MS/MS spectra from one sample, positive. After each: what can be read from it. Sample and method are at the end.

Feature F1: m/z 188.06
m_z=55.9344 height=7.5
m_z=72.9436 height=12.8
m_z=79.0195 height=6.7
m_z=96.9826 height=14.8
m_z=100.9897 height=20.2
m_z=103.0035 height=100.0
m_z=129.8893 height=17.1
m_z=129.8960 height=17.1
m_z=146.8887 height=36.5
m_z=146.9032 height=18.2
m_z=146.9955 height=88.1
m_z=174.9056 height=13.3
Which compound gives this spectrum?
Likely inorganic or metal-containing ion. A better scan would help confirm this. Estimated probability 0.78. It comes off at 93 s.

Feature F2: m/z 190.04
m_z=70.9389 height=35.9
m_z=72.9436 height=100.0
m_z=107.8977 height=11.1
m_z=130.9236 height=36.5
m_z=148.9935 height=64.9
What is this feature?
Likely inorganic or metal-containing ion. A better scan would help confirm this. Estimated probability 0.78. It comes off at 93 s.

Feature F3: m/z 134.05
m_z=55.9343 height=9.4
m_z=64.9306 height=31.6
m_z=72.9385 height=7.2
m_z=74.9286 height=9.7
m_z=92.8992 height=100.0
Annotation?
Likely inorganic or metal-containing ion. Estimated probability 0.80. It comes off at 93 s.

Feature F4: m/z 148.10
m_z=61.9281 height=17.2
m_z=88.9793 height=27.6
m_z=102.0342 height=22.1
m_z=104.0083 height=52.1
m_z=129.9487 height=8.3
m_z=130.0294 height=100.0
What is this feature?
Likely inorganic or metal-containing ion. A better scan would help confirm this. Estimated probability 0.78. It comes off at 94 s.

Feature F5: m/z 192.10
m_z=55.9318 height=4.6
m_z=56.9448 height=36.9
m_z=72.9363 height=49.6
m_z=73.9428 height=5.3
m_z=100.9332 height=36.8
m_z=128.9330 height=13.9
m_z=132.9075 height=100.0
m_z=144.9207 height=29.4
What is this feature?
Likely inorganic or metal-containing ion. Estimated probability 0.80. It comes off at 94 s.

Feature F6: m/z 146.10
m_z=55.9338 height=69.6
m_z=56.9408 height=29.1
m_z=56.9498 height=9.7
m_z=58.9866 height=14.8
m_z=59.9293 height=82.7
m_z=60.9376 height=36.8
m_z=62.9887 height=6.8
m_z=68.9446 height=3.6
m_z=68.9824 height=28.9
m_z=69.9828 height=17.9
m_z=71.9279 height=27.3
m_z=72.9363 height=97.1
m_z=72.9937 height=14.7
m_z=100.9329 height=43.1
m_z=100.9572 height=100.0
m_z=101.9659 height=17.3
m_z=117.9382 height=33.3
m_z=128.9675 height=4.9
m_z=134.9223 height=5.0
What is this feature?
Likely inorganic or metal-containing ion. Estimated probability 0.80. It comes off at 94 s.

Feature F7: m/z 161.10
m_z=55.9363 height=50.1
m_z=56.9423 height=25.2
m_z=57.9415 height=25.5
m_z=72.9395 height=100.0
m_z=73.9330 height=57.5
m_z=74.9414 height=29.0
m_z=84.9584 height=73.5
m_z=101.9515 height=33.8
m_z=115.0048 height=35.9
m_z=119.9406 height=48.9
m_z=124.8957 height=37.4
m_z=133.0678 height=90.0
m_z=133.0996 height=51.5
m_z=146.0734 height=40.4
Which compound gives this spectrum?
Likely inorganic or metal-containing ion. A better scan would help confirm this. Estimated probability 0.78. It comes off at 94 s.

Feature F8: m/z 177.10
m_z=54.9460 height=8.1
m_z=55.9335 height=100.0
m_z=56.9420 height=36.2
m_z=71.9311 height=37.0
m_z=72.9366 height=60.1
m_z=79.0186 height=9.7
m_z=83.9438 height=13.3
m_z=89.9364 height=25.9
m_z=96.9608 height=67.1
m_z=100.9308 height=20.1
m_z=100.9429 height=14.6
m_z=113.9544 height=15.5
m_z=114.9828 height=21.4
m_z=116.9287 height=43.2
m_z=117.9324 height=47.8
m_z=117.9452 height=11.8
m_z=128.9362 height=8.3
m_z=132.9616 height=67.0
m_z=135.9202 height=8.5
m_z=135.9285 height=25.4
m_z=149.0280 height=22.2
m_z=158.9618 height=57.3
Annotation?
Likely inorganic or metal-containing ion. Estimated probability 0.80. It comes off at 94 s.

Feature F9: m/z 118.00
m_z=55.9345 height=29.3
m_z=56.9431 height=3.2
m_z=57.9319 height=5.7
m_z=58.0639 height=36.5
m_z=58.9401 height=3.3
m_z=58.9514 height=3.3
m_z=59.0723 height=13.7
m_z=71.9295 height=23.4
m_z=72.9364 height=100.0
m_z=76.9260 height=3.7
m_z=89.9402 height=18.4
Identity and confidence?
Likely inorganic or metal-containing ion. Estimated probability 0.80. It comes off at 94 s.

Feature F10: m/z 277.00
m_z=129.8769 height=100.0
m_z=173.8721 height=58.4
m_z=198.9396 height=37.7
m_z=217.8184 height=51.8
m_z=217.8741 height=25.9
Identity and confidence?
Likely inorganic or metal-containing ion. A better scan would help confirm this. Estimated probability 0.78. The spectrum may be mixed. It comes off at 94 s.

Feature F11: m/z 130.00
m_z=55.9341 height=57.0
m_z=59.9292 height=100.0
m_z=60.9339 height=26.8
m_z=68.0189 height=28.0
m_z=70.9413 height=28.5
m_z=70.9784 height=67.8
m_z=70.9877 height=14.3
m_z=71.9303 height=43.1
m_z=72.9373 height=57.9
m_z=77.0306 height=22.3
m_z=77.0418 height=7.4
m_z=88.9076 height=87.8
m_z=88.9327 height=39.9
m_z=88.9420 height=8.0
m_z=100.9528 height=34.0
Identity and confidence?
Likely inorganic or metal-containing ion. Estimated probability 0.80. It comes off at 95 s.

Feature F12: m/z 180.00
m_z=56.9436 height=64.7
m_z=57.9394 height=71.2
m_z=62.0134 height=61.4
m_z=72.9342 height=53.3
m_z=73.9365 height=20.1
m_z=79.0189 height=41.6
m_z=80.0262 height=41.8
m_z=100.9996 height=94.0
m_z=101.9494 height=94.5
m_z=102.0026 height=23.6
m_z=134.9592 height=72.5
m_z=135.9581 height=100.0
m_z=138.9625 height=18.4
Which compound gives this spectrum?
Likely inorganic or metal-containing ion. A better scan would help confirm this. Estimated probability 0.78. It comes off at 95 s.

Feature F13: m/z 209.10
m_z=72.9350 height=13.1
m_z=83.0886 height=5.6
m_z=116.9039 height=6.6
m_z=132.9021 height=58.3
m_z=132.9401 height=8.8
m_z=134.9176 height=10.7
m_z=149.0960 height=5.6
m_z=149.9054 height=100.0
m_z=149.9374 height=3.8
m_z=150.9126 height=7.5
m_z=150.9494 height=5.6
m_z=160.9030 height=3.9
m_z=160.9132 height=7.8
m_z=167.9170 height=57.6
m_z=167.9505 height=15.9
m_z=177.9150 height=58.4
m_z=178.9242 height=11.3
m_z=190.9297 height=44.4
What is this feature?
Likely inorganic or metal-containing ion. Estimated probability 0.80. It comes off at 95 s.

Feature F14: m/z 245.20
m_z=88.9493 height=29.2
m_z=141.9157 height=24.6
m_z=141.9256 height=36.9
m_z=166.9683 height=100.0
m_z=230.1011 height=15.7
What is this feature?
Likely inorganic or metal-containing ion. A better scan would help confirm this. Estimated probability 0.78. It comes off at 95 s.

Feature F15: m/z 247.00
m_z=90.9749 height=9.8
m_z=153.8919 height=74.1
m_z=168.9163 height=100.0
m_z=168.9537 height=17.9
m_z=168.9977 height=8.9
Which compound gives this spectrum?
Likely inorganic or metal-containing ion. Estimated probability 0.80. The spectrum may be mixed. It comes off at 95 s.

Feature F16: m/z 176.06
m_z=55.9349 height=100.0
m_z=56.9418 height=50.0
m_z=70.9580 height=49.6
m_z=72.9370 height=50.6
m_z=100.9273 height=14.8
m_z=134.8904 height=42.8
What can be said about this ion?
Likely inorganic or metal-containing ion. Estimated probability 0.80. It comes off at 95 s.

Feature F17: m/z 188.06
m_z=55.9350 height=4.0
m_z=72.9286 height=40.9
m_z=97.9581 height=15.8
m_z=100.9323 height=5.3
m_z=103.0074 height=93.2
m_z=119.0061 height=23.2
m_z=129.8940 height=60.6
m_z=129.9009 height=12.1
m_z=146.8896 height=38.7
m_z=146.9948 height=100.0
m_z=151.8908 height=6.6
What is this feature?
Likely inorganic or metal-containing ion. A better scan would help confirm this. Estimated probability 0.78. It comes off at 95 s.

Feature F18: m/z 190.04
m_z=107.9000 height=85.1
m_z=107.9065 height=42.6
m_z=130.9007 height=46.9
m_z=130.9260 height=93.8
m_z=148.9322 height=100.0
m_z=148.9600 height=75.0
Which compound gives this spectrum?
Likely inorganic or metal-containing ion. A better scan would help confirm this. Estimated probability 0.78. It comes off at 96 s.

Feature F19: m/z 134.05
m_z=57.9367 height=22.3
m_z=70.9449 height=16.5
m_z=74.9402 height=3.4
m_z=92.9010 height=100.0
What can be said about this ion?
Likely inorganic or metal-containing ion. A better scan would help confirm this. Estimated probability 0.78. The spectrum may be mixed. It comes off at 96 s.

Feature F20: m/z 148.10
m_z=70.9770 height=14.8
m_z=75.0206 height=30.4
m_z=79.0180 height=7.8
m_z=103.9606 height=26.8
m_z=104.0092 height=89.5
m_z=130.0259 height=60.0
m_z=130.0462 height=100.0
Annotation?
Likely inorganic or metal-containing ion. A better scan would help confirm this. Estimated probability 0.78. It comes off at 96 s.

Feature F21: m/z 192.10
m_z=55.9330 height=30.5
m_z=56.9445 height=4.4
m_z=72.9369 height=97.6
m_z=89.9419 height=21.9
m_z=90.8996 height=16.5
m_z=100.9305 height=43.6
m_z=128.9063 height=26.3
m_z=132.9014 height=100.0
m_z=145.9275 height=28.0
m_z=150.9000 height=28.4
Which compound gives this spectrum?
Likely inorganic or metal-containing ion. Estimated probability 0.80. It comes off at 96 s.

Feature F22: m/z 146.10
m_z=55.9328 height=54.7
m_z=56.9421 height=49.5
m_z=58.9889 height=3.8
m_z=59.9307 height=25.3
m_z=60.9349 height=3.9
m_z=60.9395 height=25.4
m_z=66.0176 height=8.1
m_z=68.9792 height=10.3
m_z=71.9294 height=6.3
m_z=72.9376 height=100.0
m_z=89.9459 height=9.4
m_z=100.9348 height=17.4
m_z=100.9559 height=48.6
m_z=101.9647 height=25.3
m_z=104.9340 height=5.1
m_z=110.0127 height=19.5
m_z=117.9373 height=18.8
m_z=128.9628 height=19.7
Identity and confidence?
Likely inorganic or metal-containing ion. Estimated probability 0.80. It comes off at 96 s.

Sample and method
MS platform: ABI Sciex 5600 TripleTOF
Study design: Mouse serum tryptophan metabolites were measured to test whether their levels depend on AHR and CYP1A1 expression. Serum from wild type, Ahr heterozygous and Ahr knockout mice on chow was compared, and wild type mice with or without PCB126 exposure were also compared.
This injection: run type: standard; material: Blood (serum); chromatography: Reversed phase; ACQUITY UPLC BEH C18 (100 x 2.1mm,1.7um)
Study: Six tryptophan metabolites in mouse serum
